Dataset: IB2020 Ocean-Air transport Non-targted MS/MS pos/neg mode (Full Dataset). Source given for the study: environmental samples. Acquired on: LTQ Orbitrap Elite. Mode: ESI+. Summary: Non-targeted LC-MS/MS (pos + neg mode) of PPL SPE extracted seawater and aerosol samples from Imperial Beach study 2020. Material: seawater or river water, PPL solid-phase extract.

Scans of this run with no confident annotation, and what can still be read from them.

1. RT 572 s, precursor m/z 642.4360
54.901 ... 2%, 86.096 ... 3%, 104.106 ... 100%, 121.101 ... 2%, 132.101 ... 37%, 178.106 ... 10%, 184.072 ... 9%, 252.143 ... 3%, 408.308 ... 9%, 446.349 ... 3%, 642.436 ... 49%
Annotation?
Best ion formula, uncertain: C38H60NO7+.
Peak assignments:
  104.106 = C5H14NO+
  132.101 = C6H14NO2+
  178.106 = C7H16NO4+
  642.436 = precursor
Structure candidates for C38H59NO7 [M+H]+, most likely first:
  CCC=CCC=CCC=CCC=CCC=CCC=CCC=CCC=CCCC(=O)OCC(O)COC(OCC[N+](C)(C)C)C(=O)[O-] (in silico) (14%)
  none of these (86%)

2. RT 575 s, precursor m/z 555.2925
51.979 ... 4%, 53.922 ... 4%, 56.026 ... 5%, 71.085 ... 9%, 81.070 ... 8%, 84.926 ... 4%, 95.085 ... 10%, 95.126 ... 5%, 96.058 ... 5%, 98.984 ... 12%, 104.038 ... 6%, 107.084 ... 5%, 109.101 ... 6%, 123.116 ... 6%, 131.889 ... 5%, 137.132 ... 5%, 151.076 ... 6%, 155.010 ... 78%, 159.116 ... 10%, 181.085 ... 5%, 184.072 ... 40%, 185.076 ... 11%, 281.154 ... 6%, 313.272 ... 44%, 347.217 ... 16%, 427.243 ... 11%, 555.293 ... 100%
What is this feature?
By mass alone: 137.132 C10H17+, 123.116 C9H15+, 109.101 C8H13+, 95.085 C7H11+, 81.070 C6H9+, 71.085 C5H11+.

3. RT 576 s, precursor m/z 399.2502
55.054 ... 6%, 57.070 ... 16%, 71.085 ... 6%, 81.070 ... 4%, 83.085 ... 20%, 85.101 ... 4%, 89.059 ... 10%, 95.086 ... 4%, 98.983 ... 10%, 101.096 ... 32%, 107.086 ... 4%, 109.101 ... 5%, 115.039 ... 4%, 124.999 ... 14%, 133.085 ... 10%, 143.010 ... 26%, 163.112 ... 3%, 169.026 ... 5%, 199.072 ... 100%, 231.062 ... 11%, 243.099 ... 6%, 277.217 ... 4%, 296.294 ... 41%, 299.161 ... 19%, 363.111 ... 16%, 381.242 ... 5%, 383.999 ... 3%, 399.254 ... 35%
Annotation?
Likely Tri(butoxyethyl)phosphate, CCCCOCCOP(=O)(OCCOCCCC)OCCOCCCC (C18H39O7P, [M+H]+).
Peak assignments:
  55.054 = C4H7+
  57.070 = C4H9+ (*CCCC)
  71.085 = C5H11+
  81.070 = C6H9+
  83.085 = C6H11+
  85.101 = C6H13+
  89.059 = C4H9O2+
  95.086 = C7H11+
  98.983 = H4O4P+
  101.096 = C6H13O+ (*CCOCCCC)
  109.101 = C8H13+
  124.999 = C2H6O4P+
  133.085 = C6H13O3+
  143.010 = C2H8O5P+
  169.026 = C4H10O5P+
  199.072 = C6H16O5P+
  231.062 = C6H16O7P+
  299.161 = C12H28O6P+ (*OP(=O)(OCCOCCCC)OCCOCCCC)
Structure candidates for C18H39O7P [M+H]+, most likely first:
  Tri(butoxyethyl)phosphate, CCCCOCCOP(=O)(OCCOCCCC)OCCOCCCC (88%)
  none of these (12%)

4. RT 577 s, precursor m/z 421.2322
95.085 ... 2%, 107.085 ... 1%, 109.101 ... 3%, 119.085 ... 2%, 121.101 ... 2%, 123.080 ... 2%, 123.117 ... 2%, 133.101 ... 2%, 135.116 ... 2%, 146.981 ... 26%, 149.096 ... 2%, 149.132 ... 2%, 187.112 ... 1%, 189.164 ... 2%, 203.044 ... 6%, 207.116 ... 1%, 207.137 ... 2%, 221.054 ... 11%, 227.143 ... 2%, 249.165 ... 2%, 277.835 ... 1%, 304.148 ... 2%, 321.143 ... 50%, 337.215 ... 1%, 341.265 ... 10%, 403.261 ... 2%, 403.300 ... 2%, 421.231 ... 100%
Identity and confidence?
Tentatively Tri(butoxyethyl)phosphate, CCCCOCCOP(=O)(OCCOCCCC)OCCOCCCC (C18H39O7P, [M+Na]+).
Peak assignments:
  95.085 = C7H11+
  109.101 = C8H13+
  146.981 = C2H5NaO4P+
  149.096 = C10H13O+
  203.044 = C6H13NaO4P+
  221.054 = C6H15NaO5P+
  321.143 = C12H27NaO6P+
  341.265 = C18H38NaO4+
  421.231 = precursor
Structure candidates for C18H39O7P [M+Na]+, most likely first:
  Tri(butoxyethyl)phosphate, CCCCOCCOP(=O)(OCCOCCCC)OCCOCCCC (61%)
  tris(6-hydroxyhexyl) phosphate, O=P(OCCCCCCO)(OCCCCCCO)OCCCCCCO (10%)
  tris[2-(2-methylpropoxy)ethyl] phosphate, CC(C)COCCOP(=O)(OCCOCC(C)C)OCCOCC(C)C (6%)
  none of these (23%)

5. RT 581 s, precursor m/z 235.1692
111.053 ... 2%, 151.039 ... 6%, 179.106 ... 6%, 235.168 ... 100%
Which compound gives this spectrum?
Likely formula C15H22O2 ([M+H]+, ion C15H23O2+).

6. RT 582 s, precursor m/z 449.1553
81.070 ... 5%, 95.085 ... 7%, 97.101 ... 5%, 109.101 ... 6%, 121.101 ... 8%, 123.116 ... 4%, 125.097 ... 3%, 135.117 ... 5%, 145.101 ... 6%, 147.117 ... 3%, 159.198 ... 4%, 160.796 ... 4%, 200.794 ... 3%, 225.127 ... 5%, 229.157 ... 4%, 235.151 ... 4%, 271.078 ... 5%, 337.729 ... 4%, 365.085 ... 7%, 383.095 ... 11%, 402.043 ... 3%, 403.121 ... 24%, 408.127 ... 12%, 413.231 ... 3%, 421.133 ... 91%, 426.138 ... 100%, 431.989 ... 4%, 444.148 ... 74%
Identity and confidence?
By mass alone: 145.101 C11H13+, 121.101 C9H13+, 109.101 C8H13+, 95.085 C7H11+, 81.070 C6H9+.

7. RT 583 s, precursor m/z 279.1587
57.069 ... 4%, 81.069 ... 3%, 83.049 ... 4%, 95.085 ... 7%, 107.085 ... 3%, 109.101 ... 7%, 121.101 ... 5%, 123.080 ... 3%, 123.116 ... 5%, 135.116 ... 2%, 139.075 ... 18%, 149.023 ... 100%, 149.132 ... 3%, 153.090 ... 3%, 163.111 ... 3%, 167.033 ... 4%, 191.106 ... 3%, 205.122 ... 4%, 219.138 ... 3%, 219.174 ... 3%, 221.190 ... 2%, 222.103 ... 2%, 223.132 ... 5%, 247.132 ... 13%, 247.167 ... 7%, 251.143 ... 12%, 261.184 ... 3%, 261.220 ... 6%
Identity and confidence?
Likely formula C16H22O4 ([M+H]+, ion C16H23O4+).
Peak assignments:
  57.069 = C4H9+
  95.085 = C7H11+
  109.101 = C8H13+
  121.101 = C9H13+
  123.116 = C9H15+
  139.075 = C8H11O2+
  149.023 = C8H5O3+
  167.033 = C8H7O4+
  223.132 = C13H19O3+
  247.132 = C15H19O3+
Structure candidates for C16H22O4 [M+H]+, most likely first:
  Dibutyl phthalate, CCCCOC(=O)c1ccccc1C(=O)OCCCC (30%)
  Di-tert-butyl phthalate, CC(C)(C)OC(=O)c1ccccc1C(=O)OC(C)(C)C (8%)
  Diisobutyl phthalate, CC(C)COC(=O)c1ccccc1C(=O)OCC(C)C (6%)
  di-sec-butyl phthalate, CCC(C)OC(=O)c1ccccc1C(=O)OC(C)CC (4%)
  none of these (52%)

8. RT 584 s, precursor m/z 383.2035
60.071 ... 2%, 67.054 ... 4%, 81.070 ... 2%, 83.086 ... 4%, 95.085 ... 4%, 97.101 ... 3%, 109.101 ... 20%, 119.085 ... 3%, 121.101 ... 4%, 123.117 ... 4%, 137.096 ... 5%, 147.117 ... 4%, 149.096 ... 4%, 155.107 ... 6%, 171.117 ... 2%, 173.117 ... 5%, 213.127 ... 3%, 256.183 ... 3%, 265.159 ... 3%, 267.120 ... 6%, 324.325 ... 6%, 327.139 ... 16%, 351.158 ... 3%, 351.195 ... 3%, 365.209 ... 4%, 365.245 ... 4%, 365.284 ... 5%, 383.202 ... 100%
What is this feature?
Tentatively Tributyl citrate, CCCCOC(=O)CC(O)(CC(=O)OCCCC)C(=O)OCCCC (C18H32O7, [M+Na]+). A better scan would help confirm this.
Peak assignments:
  67.054 = C5H7+
  81.070 = C6H9+
  83.086 = C6H11+
  95.085 = C7H11+
  97.101 = C7H13+
  109.101 = C8H13+
  119.085 = C9H11+
  121.101 = C9H13+
  123.117 = C9H15+
  137.096 = C9H13O+
  147.117 = C11H15+
  149.096 = C10H13O+
  155.107 = C9H15O2+
  171.117 = C13H15+
  173.117 = C9H17O3+
  213.127 = C15H17O+
  267.120 = C12H20NaO5+
  383.202 = precursor
Structure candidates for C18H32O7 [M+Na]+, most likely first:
  Tributyl citrate, CCCCOC(=O)CC(O)(CC(=O)OCCCC)C(=O)OCCCC (67%)
  tris(2-methylpropyl) 2-hydroxypropane-1,2,3-tricarboxylate, CC(C)COC(=O)CC(O)(CC(=O)OCC(C)C)C(=O)OCC(C)C (9%)
  dibutyl 2-(1-butylperoxyethenyl)-2-hydroxybutanedioate, C=C(OOCCCC)C(O)(CC(=O)OCCCC)C(=O)OCCCC (4%)
  none of these (20%)

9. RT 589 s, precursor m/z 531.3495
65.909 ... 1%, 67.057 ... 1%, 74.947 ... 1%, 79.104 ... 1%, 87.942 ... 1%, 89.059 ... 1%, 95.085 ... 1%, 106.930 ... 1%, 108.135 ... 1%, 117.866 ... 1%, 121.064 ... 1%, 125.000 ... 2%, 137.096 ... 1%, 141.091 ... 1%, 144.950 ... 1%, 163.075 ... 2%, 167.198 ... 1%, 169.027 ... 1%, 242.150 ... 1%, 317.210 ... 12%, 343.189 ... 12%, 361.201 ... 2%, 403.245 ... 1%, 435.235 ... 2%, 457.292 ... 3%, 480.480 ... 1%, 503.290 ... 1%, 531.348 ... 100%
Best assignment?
Best ion formula, uncertain: C26H52NaO9+. This ion alone may not settle the call.

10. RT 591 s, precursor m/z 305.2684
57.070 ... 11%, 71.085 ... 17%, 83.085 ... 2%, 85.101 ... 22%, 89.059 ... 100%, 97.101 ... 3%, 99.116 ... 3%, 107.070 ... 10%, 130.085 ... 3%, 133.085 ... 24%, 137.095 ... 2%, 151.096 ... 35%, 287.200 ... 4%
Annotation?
Likely 2-[2-(2-undecoxyethoxy)ethoxy]ethanol, CCCCCCCCCCCOCCOCCOCCO or a close isomer (C17H36O4, [M+H]+).
Peak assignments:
  57.070 = C4H9+
  71.085 = C5H11+
  85.101 = C6H13+
  107.070 = C4H11O3+
  151.096 = C6H15O4+
Structure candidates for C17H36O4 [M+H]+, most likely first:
  2-[2-(2-undecoxyethoxy)ethoxy]ethanol, CCCCCCCCCCCOCCOCCOCCO (70%)
  2-[2-[2-(2-methyldecoxy)ethoxy]ethoxy]ethanol, CCCCCCCCC(C)COCCOCCOCCO (4%)
  none of these (26%)

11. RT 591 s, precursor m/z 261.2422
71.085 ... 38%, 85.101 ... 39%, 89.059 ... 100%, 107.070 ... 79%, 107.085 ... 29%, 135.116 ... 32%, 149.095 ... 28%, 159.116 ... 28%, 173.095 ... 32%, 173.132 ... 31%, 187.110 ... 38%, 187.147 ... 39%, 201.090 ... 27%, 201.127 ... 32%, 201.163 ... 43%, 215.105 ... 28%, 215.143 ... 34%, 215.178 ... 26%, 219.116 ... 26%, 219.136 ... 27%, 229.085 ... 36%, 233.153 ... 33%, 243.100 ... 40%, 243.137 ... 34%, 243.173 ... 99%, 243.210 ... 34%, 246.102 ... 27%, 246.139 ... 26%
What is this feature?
Ion formula C15H33O3+; adduct and structure open. A better scan would help confirm this.

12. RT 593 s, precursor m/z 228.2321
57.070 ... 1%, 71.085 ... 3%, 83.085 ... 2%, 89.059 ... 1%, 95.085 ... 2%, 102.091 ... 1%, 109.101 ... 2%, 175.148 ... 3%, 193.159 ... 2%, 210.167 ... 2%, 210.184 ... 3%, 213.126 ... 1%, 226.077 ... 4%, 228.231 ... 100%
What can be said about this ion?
Ion formula C14H30NO+; adduct and structure open. A better scan would help confirm this.

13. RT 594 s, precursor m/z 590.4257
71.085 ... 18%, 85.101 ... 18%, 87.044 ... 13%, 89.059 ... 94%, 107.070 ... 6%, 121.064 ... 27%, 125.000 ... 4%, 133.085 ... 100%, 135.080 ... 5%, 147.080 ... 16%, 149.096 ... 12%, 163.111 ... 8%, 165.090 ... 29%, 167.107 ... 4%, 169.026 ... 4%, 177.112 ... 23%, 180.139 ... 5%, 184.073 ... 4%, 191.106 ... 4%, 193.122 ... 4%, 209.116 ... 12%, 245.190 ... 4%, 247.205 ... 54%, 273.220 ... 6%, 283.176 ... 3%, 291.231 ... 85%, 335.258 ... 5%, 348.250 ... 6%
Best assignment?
Tentatively CCCCCCCCCc1ccc(OCCOCCOCCOCCOCCOCCOCCOCCO)cc1 or a related isomer (C31H56O9, [M+NH4]+).
Peak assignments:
  71.085 = C5H11+
  85.101 = C6H13+
  87.044 = C4H7O2+
  107.070 = C4H11O3+
  121.064 = C8H9O+
  135.080 = C9H11O+
  147.080 = C10H11O+
  149.096 = C10H13O+
  163.111 = C11H15O+
  165.090 = C10H13O2+
  191.106 = C12H15O2+
  209.116 = C12H17O3+
  247.205 = C17H27O+
  273.220 = C19H29O+
  291.231 = C19H31O2+
Structure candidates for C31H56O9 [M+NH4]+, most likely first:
  CCCCCCCCCc1ccc(OCCOCCOCCOCCOCCOCCOCCOCCO)cc1 (30%)
  CCCCCCC(C)(C)c1ccc(OCCOCCOCCOCCOCCOCCOCCOCCO)cc1 (20%)
  none of these (50%)

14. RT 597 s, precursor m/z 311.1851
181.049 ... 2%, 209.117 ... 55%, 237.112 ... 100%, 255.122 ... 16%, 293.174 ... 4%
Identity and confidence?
Likely formula C17H26O5 ([M+H]+, ion C17H27O5+).
Peak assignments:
  209.117 = C12H17O3+
  237.112 = C13H17O4+
  255.122 = C13H19O5+

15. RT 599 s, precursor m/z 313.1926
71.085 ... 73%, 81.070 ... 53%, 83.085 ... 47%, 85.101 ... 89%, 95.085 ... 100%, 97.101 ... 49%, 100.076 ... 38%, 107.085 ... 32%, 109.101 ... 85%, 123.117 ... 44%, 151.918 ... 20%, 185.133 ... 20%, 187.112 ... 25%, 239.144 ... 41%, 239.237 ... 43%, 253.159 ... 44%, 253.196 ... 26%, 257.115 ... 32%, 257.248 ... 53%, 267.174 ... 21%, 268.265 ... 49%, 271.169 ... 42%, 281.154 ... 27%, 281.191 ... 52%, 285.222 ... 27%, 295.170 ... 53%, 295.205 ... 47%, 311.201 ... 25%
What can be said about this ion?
By mass alone: 109.101 C8H13+, 107.085 C8H11+, 100.076 C5H10NO+, 97.101 C7H13+, 95.085 C7H11+, 85.101 C6H13+, 83.085 C6H11+, 81.070 C6H9+, 71.085 C5H11+.

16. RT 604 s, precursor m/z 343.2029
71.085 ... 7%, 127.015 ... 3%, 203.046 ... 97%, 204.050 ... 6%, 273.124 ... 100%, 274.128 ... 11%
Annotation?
Likely formula C18H31O4P ([M+H]+, ion C18H32O4P+).
Peak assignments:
  71.085 = C5H11+
  203.046 = C8H12O4P+
  273.124 = C13H22O4P+
Structure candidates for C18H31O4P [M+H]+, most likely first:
  CCC(C)(C)c1ccc(OP(=O)(OC)OC)c(C(C)(C)CC)c1 (in silico) (20%)
  none of these (80%)

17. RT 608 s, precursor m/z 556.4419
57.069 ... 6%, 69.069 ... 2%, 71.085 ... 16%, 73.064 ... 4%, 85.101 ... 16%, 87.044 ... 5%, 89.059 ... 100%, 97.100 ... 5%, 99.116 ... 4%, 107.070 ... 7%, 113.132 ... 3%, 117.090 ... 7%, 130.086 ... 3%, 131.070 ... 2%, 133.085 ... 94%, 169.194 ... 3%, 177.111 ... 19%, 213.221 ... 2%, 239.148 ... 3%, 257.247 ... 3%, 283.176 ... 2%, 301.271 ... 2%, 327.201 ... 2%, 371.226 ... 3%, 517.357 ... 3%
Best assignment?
Tentatively Octaethylene glycol monododecyl ether, CCCCCCCCCCCCOCCOCCOCCOCCOCCOCCOCCOCCO or a related isomer (C28H58O9, [M+NH4]+). Likely class: Organooxygen compounds.
Peak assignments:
  57.069 = C4H9+
  71.085 = C5H11+
  73.064 = C4H9O+
  85.101 = C6H13+
  87.044 = C4H7O2+
  89.059 = C4H9O2+
  97.100 = C7H13+
  99.116 = C7H15+
  107.070 = C4H11O3+
  117.090 = C6H13O2+
  133.085 = C6H13O3+
  177.111 = C8H17O4+
Structure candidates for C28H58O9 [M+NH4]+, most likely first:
  Octaethylene glycol monododecyl ether, CCCCCCCCCCCCOCCOCCOCCOCCOCCOCCOCCOCCO (57%)
  none of these (43%)

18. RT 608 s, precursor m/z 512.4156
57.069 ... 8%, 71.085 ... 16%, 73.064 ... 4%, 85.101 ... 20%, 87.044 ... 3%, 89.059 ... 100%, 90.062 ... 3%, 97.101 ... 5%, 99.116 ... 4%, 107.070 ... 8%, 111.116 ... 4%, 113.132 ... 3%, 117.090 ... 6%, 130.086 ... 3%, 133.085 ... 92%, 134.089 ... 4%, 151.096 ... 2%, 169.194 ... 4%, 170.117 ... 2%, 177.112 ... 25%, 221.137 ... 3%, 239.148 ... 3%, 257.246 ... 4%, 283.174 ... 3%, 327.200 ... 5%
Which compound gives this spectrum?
Tentatively Dodecylheptaglycol, CCCCCCCCCCCCOCCOCCOCCOCCOCCOCCOCCO or a related isomer (C26H54O8, [M+NH4]+).
Peak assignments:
  57.069 = C4H9+
  71.085 = C5H11+
  73.064 = C4H9O+
  85.101 = C6H13+
  89.059 = C4H9O2+
  97.101 = C7H13+
  99.116 = C7H15+
  107.070 = C4H11O3+
  117.090 = C6H13O2+
  133.085 = C6H13O3+
  177.112 = C8H17O4+
  257.246 = C16H33O2+
  327.200 = C14H31O8+
Structure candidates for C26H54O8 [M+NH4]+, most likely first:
  Dodecylheptaglycol, CCCCCCCCCCCCOCCOCCOCCOCCOCCOCCOCCO (69%)
  none of these (31%)

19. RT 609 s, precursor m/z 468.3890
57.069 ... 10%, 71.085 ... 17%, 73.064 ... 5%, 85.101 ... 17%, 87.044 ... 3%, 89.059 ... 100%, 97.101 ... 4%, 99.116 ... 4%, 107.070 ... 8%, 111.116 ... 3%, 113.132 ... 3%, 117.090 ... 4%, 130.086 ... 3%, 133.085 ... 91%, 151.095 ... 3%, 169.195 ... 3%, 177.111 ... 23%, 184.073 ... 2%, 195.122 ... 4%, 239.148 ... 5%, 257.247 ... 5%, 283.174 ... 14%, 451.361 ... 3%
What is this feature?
Tentatively Hexaethylene glycol monododecyl ether, CCCCCCCCCCCCOCCOCCOCCOCCOCCOCCO or a related isomer (C24H50O7, [M+NH4]+). Likely class: Organooxygen compounds.
Peak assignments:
  57.069 = C4H9+
  71.085 = C5H11+
  73.064 = C4H9O+
  85.101 = C6H13+
  97.101 = C7H13+
  107.070 = C4H11O3+
  195.122 = C8H19O5+
  239.148 = C10H23O6+
  257.247 = C16H33O2+
  283.174 = C12H27O7+
Structure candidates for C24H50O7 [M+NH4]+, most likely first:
  Hexaethylene glycol monododecyl ether, CCCCCCCCCCCCOCCOCCOCCOCCOCCOCCO (57%)
  none of these (43%)
